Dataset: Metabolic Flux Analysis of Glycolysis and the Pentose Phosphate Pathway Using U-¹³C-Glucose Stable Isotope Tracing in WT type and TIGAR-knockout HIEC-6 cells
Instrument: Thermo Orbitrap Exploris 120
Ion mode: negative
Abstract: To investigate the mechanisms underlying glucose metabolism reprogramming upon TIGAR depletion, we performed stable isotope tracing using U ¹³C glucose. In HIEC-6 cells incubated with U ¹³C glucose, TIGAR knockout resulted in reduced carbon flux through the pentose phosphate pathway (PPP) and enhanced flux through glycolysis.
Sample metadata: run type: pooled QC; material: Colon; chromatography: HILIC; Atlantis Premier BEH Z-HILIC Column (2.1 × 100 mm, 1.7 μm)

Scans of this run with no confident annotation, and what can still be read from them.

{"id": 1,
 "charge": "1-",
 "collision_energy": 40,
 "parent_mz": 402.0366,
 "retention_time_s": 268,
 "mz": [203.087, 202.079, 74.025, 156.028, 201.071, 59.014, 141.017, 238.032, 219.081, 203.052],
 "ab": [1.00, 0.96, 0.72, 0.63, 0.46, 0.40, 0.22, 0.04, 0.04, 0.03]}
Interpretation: Fragments with one fitting formula: 74.025 C2H4NO2-, 59.014 C2H3O2-.

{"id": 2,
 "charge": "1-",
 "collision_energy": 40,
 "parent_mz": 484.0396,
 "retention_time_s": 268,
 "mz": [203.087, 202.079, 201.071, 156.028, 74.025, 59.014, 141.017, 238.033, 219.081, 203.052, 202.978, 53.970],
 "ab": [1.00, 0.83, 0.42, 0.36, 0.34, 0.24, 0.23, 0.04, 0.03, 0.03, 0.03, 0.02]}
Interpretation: Fragments with one fitting formula: 74.025 C2H4NO2-, 59.014 C2H3O2-.

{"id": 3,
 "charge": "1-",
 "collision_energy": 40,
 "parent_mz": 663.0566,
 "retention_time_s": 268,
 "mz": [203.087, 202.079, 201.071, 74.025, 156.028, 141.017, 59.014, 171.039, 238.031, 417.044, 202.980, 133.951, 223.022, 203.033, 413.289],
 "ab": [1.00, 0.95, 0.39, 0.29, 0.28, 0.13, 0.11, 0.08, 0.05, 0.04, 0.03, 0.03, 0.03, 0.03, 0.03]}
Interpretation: Fragments with one fitting formula: 74.025 C2H4NO2-, 59.014 C2H3O2-.

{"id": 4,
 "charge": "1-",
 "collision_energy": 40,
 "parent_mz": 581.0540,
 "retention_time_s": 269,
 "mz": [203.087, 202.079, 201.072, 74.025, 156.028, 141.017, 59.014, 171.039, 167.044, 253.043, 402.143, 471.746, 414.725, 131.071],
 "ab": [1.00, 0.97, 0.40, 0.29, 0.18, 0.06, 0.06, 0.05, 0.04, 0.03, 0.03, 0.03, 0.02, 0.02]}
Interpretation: Fragments with one fitting formula: 74.025 C2H4NO2-, 59.014 C2H3O2-.

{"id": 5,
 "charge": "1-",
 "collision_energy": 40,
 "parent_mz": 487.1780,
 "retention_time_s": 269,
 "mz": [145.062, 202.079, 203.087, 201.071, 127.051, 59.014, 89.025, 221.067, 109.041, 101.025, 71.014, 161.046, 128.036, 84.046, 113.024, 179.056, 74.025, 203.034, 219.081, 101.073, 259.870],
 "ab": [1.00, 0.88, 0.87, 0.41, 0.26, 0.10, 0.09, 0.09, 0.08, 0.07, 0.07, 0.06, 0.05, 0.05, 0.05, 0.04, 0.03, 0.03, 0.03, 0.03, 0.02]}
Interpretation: Fragments with one fitting formula: 161.046 C6H9O5-, 145.062 C5H9N2O3-, 128.036 C5H6NO3-, 127.051 C5H7N2O2-, 101.025 C4H5O3-, 89.025 C3H5O3-, 71.014 C3H3O2-, 59.014 C2H3O2-.

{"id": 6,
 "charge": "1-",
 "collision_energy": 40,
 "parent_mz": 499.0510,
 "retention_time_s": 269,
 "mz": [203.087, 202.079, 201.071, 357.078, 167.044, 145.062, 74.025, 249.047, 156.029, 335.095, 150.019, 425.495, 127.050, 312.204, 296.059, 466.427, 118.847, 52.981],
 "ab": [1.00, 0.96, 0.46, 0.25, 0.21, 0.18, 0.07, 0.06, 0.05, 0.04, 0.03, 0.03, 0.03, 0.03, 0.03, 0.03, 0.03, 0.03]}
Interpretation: Fragments with one fitting formula: 145.062 C5H9N2O3-, 74.025 C2H4NO2-. The spectrum may be mixed.

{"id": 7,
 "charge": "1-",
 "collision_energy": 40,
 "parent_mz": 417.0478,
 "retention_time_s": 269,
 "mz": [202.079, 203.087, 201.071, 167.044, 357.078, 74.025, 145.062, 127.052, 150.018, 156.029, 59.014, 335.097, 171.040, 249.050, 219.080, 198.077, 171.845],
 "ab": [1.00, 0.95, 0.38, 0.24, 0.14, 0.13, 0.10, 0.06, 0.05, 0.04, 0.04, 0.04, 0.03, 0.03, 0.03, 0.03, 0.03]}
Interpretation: Fragments with one fitting formula: 145.062 C5H9N2O3-, 127.052 C5H7N2O2-, 74.025 C2H4NO2-. Tentative formulas, best first: C12H15N6O7P2- 0.10.

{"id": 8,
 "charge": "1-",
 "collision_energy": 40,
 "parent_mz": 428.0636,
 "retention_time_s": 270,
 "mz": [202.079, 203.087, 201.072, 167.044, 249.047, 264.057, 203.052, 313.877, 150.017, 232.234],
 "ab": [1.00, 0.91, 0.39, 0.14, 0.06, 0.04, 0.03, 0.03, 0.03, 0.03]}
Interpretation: Likely copper adduct ion: CuC14H23NO10-.
